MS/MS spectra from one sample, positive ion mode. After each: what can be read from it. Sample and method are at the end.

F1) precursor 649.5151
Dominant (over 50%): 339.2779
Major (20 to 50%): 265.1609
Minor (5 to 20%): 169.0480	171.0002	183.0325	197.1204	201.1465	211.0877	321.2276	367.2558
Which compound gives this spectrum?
Best ion formula, uncertain: C43H69O4+. A better scan would help confirm this. Some main peaks are unassigned, so the spectrum may be mixed. Eluted at 52.6 min.

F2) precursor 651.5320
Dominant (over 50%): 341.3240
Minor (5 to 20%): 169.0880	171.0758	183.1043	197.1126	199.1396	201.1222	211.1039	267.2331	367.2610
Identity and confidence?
Ion formula C43H71O4+; adduct and structure open. A better scan would help confirm this. Some main peaks are unassigned, so the spectrum may be mixed. Eluted at 53.7 min.

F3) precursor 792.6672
Dominant (over 50%): 264.2679 [C18H34N+]
Minor (5 to 20%): 184.0728	252.2679 [C17H34N+]	282.2784 [C18H36NO+]
Trace (up to 5%): 266.2838	600.6069	612.6064	614.6224	630.6163	792.6740 [C48H90NO7+ (precursor)]
Which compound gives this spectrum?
Tentatively the lipid HexCer 42:2;O2 (C48H91NO8, [M+H-H2O]+). (p = 0.55). Eluted at 55.0 min.

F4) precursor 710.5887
Dominant (over 50%): 264.2450	530.5627 [C37H72N+]
Major (20 to 50%): 548.5774 [C37H74NO+]
Minor (5 to 20%): 532.5889
Trace (up to 5%): 282.2315	284.2583	444.3380	518.5847	531.7214
Identity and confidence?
Best ion formula, uncertain: C42H80NO7+. A better scan would help confirm this. (p = 0.73). Eluted at 55.4 min.

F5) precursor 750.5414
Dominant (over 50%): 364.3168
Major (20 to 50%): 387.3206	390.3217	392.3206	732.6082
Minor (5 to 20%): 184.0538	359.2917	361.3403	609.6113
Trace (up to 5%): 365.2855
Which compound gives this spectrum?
Ion formula C43H77NO7P+; adduct and structure open. A better scan would help confirm this. Some main peaks are unassigned, so the spectrum may be mixed. Eluted at 56.0 min.

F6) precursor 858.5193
Dominant (over 50%): 673.5864 [C45H78NaO2+]
Major (20 to 50%): 651.5985	771.5613
Minor (5 to 20%): 207.9250 [CNNaO8P+]	760.5883
Trace (up to 5%): 402.3589	500.3083	674.4302	691.5886
Which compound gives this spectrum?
C46H78NNaO10P+; most likely C46H78NO10P as [M+Na]+. No structure assigned. A better scan would help confirm this. (p = 0.91). Eluted at 51.0 min.

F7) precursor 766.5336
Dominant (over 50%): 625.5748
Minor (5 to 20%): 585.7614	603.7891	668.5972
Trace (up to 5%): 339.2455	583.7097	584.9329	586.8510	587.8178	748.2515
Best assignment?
Best ion formula, uncertain: C43H77NO8P+. Eluted at 53.0 min.

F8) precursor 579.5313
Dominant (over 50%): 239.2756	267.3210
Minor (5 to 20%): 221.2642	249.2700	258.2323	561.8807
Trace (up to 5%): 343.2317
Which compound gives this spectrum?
Ion formula C37H71O4+; adduct and structure open. A better scan would help confirm this. Eluted at 52.9 min.

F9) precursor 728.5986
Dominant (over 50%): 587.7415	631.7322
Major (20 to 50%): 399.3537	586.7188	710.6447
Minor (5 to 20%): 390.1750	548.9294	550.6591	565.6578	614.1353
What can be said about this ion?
Best ion formula, uncertain: C42H82NO8+. A better scan would help confirm this. Some main peaks are unassigned, so the spectrum may be mixed. Eluted at 55.3 min.

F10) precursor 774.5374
Dominant (over 50%): 390.2542
Major (20 to 50%): 198.0954	756.5283 [C45H75NO6P+]
Minor (5 to 20%): 354.1738	385.2648	446.0332	715.4048
Trace (up to 5%): 282.1915	650.5521	757.7340
Best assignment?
Best ion formula, uncertain: C45H77NO7P+. A better scan would help confirm this. (p = 0.89). Eluted at 54.3 min.

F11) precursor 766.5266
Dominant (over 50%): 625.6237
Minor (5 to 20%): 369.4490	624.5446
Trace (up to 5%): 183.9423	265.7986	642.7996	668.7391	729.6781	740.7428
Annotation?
Ion formula C43H75NO8P+; adduct and structure open. The selected precursor is its M+2 isotope peak. Eluted at 51.9 min.

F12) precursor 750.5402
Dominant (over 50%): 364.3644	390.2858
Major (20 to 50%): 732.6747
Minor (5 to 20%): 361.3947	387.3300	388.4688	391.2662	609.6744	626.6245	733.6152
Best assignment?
Ion formula C43H77NO7P+; adduct and structure open. A better scan would help confirm this. Some main peaks are unassigned, so the spectrum may be mixed. Eluted at 55.0 min.

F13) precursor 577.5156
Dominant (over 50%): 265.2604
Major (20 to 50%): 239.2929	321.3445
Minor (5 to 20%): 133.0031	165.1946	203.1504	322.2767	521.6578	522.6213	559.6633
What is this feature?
Ion formula C37H69O4+; adduct and structure open. A better scan would help confirm this. Eluted at 55.4 min.

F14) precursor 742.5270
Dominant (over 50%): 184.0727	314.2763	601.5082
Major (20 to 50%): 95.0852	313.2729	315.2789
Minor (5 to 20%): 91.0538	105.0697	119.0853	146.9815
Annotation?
Best ion formula, uncertain: C41H75NO8P+. The selected precursor is its M+2 isotope peak. (p = 0.57). Eluted at 52.7 min.

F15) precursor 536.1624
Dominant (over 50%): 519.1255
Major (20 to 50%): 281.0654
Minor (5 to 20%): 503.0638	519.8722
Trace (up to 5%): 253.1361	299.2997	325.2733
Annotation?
Likely siloxane background ion. A better scan would help confirm this. (p = 0.93). Eluted at 55.0 min.

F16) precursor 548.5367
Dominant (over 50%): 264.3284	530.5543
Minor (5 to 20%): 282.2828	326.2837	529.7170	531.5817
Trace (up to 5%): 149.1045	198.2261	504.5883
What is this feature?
Ion formula C36H70NO2+; adduct and structure open. A better scan would help confirm this. Some main peaks are unassigned, so the spectrum may be mixed. Eluted at 55.5 min.

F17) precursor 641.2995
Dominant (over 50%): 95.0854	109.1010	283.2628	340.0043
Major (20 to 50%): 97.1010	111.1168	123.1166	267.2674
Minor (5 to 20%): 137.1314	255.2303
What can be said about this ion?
Small ions: 137.1314 C10H17+, 123.1166 C9H15+, 111.1168 C8H15+, 109.1010 C8H13+, 97.1010 C7H13+, 95.0854 C7H11+. Formula: undetermined. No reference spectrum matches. Eluted at 52.2 min.

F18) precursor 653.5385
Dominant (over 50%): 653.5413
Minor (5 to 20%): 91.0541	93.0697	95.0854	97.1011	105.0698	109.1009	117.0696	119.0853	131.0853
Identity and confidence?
Small ions: 131.0853 C10H11+, 119.0853 C9H11+, 117.0696 C9H9+, 109.1009 C8H13+, 105.0698 C8H9+, 97.1011 C7H13+, 95.0854 C7H11+, 93.0697 C7H9+, 91.0541 C7H7+. Commonly read as 91.0541 (benzyl or tropylium), though other structures fit. Formula: undetermined. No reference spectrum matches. Eluted at 51.1 min.

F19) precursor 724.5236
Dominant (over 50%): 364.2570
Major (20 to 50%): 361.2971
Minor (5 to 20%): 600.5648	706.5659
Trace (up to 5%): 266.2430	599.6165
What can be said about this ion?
Ion formula C41H75NO7P+; adduct and structure open. A better scan would help confirm this. Some main peaks are unassigned, so the spectrum may be mixed. Eluted at 54.7 min.

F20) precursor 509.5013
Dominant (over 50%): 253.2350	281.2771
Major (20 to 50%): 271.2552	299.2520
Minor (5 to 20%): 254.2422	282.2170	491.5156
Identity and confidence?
Ion formula C32H65N2O2+; adduct and structure open. A better scan would help confirm this. Some main peaks are unassigned, so the spectrum may be mixed. Eluted at 53.6 min.

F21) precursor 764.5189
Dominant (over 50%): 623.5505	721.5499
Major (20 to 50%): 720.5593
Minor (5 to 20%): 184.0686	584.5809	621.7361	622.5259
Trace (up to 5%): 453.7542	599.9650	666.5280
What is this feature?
Best ion formula, uncertain: C43H75NO8P+. Eluted at 52.9 min.

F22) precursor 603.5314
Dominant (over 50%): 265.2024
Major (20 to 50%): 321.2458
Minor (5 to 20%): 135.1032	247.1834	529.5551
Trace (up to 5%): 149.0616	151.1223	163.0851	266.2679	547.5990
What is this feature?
Ion formula C39H71O4+; adduct and structure open. A better scan would help confirm this. Eluted at 55.9 min.

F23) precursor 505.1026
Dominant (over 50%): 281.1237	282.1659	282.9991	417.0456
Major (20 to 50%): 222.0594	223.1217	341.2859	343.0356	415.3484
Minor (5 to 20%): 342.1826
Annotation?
Likely siloxane background ion. A better scan would help confirm this. (p = 0.93). Eluted at 55.3 min.

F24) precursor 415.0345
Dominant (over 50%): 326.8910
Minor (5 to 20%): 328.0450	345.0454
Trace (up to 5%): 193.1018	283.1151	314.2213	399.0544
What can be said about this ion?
Likely inorganic or metal-containing ion. A better scan would help confirm this. (p = 0.78). Eluted at 55.1 min.

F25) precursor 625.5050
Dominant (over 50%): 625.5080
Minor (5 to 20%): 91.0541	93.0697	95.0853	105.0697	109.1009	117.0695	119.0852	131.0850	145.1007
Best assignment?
Small ions: 145.1007 C11H13+, 131.0850 C10H11+, 119.0852 C9H11+, 117.0695 C9H9+, 109.1009 C8H13+, 105.0697 C8H9+, 95.0853 C7H11+, 93.0697 C7H9+, 91.0541 C7H7+. Commonly read as 91.0541 (benzyl or tropylium), though other structures fit. Formula: undetermined. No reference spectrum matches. Eluted at 52.2 min.

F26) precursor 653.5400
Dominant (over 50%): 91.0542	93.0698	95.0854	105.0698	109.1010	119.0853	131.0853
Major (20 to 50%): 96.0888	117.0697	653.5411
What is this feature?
Small ions: 131.0853 C10H11+, 119.0853 C9H11+, 117.0697 C9H9+, 109.1010 C8H13+, 105.0698 C8H9+, 95.0854 C7H11+, 93.0698 C7H9+, 91.0542 C7H7+. Commonly read as 91.0542 (benzyl or tropylium), though other structures fit. Formula: undetermined. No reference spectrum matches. Eluted at 55.7 min.

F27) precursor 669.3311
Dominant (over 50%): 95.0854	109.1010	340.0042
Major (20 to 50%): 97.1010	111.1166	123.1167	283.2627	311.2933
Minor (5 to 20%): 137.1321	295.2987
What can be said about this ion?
Small ions: 137.1321 C10H17+, 123.1167 C9H15+, 111.1166 C8H15+, 109.1010 C8H13+, 97.1010 C7H13+, 95.0854 C7H11+. Formula: undetermined. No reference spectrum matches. Eluted at 56.0 min.

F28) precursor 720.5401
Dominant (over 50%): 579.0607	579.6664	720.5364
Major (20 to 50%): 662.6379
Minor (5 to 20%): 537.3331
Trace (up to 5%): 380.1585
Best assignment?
Best ion formula, uncertain: C39H77NO8P+. The selected precursor is its M+2 isotope peak. Eluted at 55.4 min.

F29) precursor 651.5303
Dominant (over 50%): 341.3042 [C21H41O3+]
Minor (5 to 20%): 143.0148	169.1398	173.1266	197.0715	199.0554	211.1074	213.0973	267.2312 [C17H31O2+]	367.3073
What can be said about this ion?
C43H71O4+; most likely C43H72O5 as [M+H-H2O]+. No structure assigned. A better scan would help confirm this. (p = 0.88). Eluted at 51.8 min.

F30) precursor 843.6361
Dominant (over 50%): 184.0730 [C5H15NO4P+]
Minor (5 to 20%): 146.8841	146.9813	148.1012	154.9827	156.0945	205.9264	265.9437	437.4731	661.4926 [C40H70O5P+]
Which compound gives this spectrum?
Tentatively the lipid SM 45:8;O2 (C50H87N2O6P, [M+H]+). (p = 0.60). Eluted at 53.0 min.

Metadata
Organism or sample type: Mus musculus
MS platform: LTQ Orbitrap Velos
Material: brain cortex
Time: 4 days
Treatment: mock (PBS)
Extract: MPLEx chloroform/methanol, lipid phase
Strain: C57BL/6J
Method: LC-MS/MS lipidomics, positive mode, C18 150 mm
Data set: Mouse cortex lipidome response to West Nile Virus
Tags: omics, lipidomics, WNV
